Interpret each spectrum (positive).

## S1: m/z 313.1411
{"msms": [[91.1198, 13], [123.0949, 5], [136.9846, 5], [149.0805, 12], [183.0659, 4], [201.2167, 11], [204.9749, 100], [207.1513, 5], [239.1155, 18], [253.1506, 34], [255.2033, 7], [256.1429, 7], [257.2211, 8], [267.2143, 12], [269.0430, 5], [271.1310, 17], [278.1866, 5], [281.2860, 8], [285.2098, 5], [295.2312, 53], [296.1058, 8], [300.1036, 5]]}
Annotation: Ion formula probably C19H21O4+. Much of the strong signal is not assigned to this ion. Observed at 10.9 min.

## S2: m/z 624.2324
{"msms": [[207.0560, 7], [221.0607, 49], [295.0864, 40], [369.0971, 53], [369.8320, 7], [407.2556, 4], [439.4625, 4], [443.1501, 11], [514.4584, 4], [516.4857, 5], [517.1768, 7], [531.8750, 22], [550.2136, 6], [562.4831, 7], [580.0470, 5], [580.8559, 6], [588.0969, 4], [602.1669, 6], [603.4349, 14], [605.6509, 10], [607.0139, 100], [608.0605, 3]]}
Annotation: Reads as siloxane background ion. This scan alone may not settle the call. Estimated probability 0.93. Observed at 11.0 min.

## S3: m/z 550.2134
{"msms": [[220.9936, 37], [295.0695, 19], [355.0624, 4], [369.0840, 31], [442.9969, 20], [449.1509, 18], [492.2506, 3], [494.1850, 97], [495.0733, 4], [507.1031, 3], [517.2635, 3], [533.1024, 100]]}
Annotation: Reads as siloxane background ion. This scan alone may not settle the call. Estimated probability 0.93. Observed at 11.2 min.

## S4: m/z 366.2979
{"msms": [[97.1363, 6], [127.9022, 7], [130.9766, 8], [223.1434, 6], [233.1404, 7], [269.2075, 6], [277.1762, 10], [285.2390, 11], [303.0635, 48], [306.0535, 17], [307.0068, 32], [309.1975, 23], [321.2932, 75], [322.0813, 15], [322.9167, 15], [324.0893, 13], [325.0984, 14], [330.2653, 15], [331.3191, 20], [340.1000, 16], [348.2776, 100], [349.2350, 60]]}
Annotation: Ion formula probably C22H40NO3+. Much of the strong signal is not assigned to this ion. Observed at 11.5 min.

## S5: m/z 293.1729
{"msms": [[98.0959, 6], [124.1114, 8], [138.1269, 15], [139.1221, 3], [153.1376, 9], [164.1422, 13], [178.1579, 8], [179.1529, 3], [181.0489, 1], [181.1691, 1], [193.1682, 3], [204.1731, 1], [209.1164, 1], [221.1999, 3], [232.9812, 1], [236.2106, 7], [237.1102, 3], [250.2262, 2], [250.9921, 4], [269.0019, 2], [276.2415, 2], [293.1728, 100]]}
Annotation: Ion formula probably C17H25O4+. This spectrum alone may not be enough to confirm it. Observed at 11.7 min.

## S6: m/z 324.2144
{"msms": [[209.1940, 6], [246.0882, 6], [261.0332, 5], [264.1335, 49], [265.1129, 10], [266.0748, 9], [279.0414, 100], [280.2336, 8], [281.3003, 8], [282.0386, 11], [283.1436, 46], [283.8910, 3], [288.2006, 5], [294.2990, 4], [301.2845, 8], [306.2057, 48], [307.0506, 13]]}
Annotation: Ion formula C18H30NO4+; adduct and structure open. Much of the strong signal is not assigned to this ion. Observed at 11.9 min.

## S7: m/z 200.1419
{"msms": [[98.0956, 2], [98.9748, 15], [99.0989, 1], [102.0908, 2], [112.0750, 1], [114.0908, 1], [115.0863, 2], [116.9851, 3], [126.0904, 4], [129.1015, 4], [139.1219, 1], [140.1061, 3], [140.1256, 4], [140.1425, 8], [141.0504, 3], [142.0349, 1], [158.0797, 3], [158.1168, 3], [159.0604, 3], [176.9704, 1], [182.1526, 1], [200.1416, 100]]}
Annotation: Small ions: 98.0956 C6H12N+. No confident formula. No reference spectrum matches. Observed at 12.0 min.

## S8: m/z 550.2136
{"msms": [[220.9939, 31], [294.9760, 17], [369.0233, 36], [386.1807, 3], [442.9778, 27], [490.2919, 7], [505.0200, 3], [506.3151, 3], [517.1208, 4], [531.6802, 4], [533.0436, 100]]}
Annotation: Reads as siloxane background ion. This scan alone may not settle the call. Estimated probability 0.93. Observed at 12.3 min.

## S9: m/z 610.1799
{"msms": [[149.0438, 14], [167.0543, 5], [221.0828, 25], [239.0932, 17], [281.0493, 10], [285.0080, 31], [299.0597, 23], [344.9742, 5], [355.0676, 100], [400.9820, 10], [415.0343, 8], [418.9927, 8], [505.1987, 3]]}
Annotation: Reads as siloxane background ion. Estimated probability 0.95. Observed at 12.4 min.

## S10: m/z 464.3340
{"msms": [[91.0538, 9, "C7H7+"], [93.0694, 14, "C7H9+"], [95.0850, 14, "C7H11+"], [105.0693, 11, "C8H9+"], [107.0850, 11, "C8H11+"], [109.1005, 8, "C8H13+"], [117.0692, 5, "C9H9+"], [119.0848, 15, "C9H11+"], [121.1005, 11, "C9H13+"], [123.1161, 4, "C9H15+"], [131.0848, 12, "C10H11+"], [133.1000, 10, "C10H13+"], [135.1159, 7, "C10H15+"], [144.1010, 20, "C7H14NO2+"], [145.0486, 13, "C6H9O4+"], [145.1003, 9, "C11H13+"], [147.1157, 5, "C11H15+"], [159.1159, 7, "C12H15+"], [173.1312, 4, "C13H17+"], [217.1935, 5, "C16H25+"], [243.2089, 8, "C18H27+"], [464.3339, 100, "C27H46NO5+ precursor"]]}
Annotation: Tentatively the lipid CAR 20:4;O (C27H45NO5, [M+H]+). Estimated probability 0.57. Observed at 12.7 min.

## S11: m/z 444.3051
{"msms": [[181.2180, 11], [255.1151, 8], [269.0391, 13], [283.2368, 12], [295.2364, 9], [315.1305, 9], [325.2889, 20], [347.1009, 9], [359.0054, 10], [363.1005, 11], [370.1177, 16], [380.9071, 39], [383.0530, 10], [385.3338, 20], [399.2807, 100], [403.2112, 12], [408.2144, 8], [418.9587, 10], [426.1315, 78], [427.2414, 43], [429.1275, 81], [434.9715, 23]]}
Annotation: Ion formula C25H43NNaO4+; adduct and structure open. Another ion of the same compound would help confirm this. Much of the strong signal is not assigned to this ion. Observed at 13.0 min.

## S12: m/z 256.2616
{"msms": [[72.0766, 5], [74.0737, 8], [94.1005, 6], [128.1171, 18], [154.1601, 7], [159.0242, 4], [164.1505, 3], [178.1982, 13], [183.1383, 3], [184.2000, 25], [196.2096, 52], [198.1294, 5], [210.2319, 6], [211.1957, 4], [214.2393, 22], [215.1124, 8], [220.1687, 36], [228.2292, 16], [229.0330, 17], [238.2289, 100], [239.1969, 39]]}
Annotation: Ion formula probably C16H34NO+. Much of the strong signal is not assigned to this ion. Observed at 13.1 min.

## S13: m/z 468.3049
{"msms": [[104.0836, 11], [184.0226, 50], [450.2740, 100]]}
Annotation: Ion formula C22H47NO7P+; adduct and structure open. This scan alone may not settle the call. Estimated probability 0.98. Observed at 13.2 min.

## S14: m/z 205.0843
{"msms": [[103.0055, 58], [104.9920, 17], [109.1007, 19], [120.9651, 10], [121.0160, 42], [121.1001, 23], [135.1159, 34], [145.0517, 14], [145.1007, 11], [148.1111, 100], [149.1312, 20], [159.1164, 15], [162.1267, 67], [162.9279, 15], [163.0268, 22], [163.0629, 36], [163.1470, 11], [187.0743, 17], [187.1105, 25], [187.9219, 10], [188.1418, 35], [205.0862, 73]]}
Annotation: Ion formula probably C12H13O3+. This spectrum alone may not be enough to confirm it. Observed at 13.5 min.

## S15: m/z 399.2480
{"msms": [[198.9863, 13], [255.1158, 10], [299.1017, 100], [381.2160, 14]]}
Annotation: Ion formula C18H40O7P+; adduct and structure open. This scan alone may not settle the call. Much of the strong signal is not assigned to this ion. Observed at 13.8 min.

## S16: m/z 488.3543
{"msms": [[121.0642, 43, "C8H9O+"], [133.0852, 100], [147.0798, 12, "C10H11O+"], [165.0900, 64, "C10H13O2+"], [177.1110, 22], [191.1046, 4], [209.1159, 28, "C12H17O3+"], [233.1886, 29, "C16H25O+ from *CCOc1ccc(C(C)(C)CC(C)(C)C)cc1"], [259.2046, 4, "C18H27O+"], [271.1519, 9, "C14H23O5+"], [277.2144, 78], [315.1797, 8, "C16H27O6+"], [321.2408, 7], [359.2047, 63, "C18H31O7+ from *c1ccc(OCCOCCOCCOCCOCCOCCO)cc1"], [376.1732, 6], [471.3274, 12, "C26H47O7+"]]}
Annotation: [M+NH4]+ of C26H46O7, probably CC(C)(C)CC(C)(C)c1ccc(OCCOCCOCCOCCOCCOCCO)cc1. Class: Benzene and substituted derivatives. Estimated probability 0.73. Observed at 13.9 min.
Possible structures for C26H46O7 [M+NH4]+ (probability): CC(C)(C)CC(C)(C)c1ccc(OCCOCCOCCOCCOCCOCCO)cc1 0.73 | something else 0.27

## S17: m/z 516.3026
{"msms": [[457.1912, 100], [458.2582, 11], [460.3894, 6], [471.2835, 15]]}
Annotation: Ion formula probably C24H48NNaO7P+. Much of the strong signal is not assigned to this ion. Observed at 14.0 min.

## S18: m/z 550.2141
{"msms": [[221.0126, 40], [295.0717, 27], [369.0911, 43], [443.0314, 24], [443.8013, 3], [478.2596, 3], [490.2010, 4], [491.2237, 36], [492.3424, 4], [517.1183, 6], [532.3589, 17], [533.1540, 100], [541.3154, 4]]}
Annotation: Reads as siloxane background ion. This scan alone may not settle the call. Estimated probability 0.93. Observed at 14.4 min.

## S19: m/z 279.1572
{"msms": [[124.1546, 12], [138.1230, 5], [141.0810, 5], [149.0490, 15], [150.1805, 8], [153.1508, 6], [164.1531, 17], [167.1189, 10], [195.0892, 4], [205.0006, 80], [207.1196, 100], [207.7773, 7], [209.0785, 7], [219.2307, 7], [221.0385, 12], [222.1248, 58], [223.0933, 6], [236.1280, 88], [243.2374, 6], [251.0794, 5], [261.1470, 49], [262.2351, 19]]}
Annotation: Ion formula probably C16H23O4+. This scan alone may not settle the call. Much of the strong signal is not assigned to this ion. Observed at 14.6 min.

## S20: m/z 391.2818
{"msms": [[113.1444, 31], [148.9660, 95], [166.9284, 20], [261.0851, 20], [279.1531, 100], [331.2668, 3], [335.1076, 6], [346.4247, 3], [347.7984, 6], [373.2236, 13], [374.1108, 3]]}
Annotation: Ion formula probably C24H39O4+. Much of the strong signal is not assigned to this ion. Observed at 15.7 min.

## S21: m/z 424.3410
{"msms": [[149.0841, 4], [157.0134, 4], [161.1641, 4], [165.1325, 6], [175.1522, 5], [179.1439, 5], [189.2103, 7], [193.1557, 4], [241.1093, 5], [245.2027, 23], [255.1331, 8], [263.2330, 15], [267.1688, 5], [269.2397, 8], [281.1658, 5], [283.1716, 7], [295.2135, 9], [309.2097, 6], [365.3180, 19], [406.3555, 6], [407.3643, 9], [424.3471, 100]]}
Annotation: Small ions: 161.1641 C8H21N2O+. No confident formula. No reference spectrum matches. Observed at 15.8 min.

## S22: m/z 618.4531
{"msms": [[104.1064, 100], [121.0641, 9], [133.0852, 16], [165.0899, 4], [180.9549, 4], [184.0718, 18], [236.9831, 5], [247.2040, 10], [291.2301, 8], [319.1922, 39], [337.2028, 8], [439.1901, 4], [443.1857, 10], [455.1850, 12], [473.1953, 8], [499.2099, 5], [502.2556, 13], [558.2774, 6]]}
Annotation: Small ions: 104.1064 C5H14NO+. Possible markers: 104.1064 (choline). Ranked ion formulas (unconfirmed): C33H64NO9+ (score 0.32, explains 61%). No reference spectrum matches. Observed at 15.9 min.

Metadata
Organism: Mus musculus
Run details: method: LC-MS/MS lipidomics, HSS T3 column, Velos Orbitrap, positive mode; material: lung; strain: C57BL/6J
Data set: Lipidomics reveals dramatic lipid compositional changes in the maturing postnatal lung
